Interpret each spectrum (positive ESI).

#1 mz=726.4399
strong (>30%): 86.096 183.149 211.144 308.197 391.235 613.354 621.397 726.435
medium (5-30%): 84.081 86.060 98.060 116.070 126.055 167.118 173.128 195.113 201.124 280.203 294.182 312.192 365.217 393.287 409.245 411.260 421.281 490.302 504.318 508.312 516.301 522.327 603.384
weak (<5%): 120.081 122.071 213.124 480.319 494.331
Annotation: Fragments with one fitting formula: 173.128 C8H17N2O2+, 167.118 C9H15N2O+, 126.055 C6H8NO2+, 116.070 C5H10NO2+, 98.060 C5H8NO+, 86.096 C5H12N+, 86.060 C4H8NO+, 84.081 C5H10N+. Possible markers: 86.096 (leucine or isoleucine immonium). Retention 251 s.

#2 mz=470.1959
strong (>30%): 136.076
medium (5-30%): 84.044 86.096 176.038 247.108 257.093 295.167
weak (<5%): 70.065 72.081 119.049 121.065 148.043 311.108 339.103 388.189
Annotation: Fragments with one fitting formula: 136.076 C8H10NO+, 86.096 C5H12N+, 84.044 C4H6NO+. Possible markers: 136.076 (tyrosine immonium). Retention 251 s.

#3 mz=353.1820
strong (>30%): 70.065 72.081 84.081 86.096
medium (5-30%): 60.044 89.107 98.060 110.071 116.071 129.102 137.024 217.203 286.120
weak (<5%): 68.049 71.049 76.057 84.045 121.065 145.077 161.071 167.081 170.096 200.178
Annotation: Fragments with one fitting formula: 129.102 C6H13N2O+, 116.071 C5H10NO2+, 110.071 C5H8N3+, 98.060 C5H8NO+, 89.107 C4H13N2+, 86.096 C5H12N+, 84.081 C5H10N+, 72.081 C4H10N+, 70.065 C4H8N+, 60.044 C2H6NO+. Possible markers: 86.096 (leucine or isoleucine immonium), 84.081 (lysine or pipecolate immonium), 70.065 (proline immonium). Retention 247 s.

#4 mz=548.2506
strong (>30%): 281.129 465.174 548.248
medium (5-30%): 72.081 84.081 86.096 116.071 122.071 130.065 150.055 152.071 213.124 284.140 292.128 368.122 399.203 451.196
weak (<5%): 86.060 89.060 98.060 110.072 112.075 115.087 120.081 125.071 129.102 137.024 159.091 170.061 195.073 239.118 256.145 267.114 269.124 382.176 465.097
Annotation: Fragments with one fitting formula: 152.071 C8H10NO2+, 130.065 C9H8N+, 122.071 C6H8N3+, 116.071 C5H10NO2+, 86.096 C5H12N+, 84.081 C5H10N+, 72.081 C4H10N+. Possible markers: 84.081 (lysine or pipecolate immonium). Retention 249 s.

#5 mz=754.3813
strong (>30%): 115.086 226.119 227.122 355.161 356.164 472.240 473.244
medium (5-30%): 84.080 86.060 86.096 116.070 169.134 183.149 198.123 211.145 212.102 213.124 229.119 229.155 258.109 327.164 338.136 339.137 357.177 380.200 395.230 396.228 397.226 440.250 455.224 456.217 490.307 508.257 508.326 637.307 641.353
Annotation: Likely formula C33H52N8O12 ([M+H]+, ion C33H53N8O12+). What was isolated is the M+1 isotope of that ion. Retention 248 s.

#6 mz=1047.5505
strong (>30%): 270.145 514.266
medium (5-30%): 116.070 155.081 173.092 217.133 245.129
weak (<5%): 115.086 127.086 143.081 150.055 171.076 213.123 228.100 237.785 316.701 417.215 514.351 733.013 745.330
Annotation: Fragments with one fitting formula: 173.092 C7H13N2O3+, 155.081 C7H11N2O2+, 116.070 C5H10NO2+. Retention 244 s.

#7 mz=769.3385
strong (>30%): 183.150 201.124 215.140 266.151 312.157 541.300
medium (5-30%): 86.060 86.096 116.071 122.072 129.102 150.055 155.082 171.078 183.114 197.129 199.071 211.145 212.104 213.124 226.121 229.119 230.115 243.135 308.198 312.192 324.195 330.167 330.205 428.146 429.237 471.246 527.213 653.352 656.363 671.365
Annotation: Fragments with one fitting formula: 155.082 C7H11N2O2+, 129.102 C6H13N2O+, 122.072 C6H8N3+, 116.071 C5H10NO2+, 86.096 C5H12N+, 86.060 C4H8NO+. Possible markers: 86.096 (leucine or isoleucine immonium). Retention 242 s.

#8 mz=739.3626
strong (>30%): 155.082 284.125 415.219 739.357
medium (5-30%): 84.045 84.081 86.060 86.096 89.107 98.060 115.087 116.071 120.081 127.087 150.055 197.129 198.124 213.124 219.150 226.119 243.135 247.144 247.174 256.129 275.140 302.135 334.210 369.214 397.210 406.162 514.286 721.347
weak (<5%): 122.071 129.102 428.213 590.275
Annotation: Fragments with one fitting formula: 155.082 C7H11N2O2+, 127.087 C6H11N2O+, 120.081 C8H10N+, 116.071 C5H10NO2+, 115.087 C5H11N2O+, 98.060 C5H8NO+, 89.107 C4H13N2+, 86.096 C5H12N+, 86.060 C4H8NO+, 84.081 C5H10N+, 84.045 C4H6NO+. Possible markers: 86.096 (leucine or isoleucine immonium), 84.081 (lysine or pipecolate immonium). Candidate ion formulas, none certain: C31H55N4O16+, score 0.36. Retention 243 s.

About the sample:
Organism or sample type: Burkholderia
Instrument: Orbitrap ID-X
Study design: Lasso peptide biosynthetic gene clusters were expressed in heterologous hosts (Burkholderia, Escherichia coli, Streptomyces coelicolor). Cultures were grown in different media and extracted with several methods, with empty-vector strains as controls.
Extract: XAD resin
Method: Orbitrap ID-X LC-MS/MS
Project: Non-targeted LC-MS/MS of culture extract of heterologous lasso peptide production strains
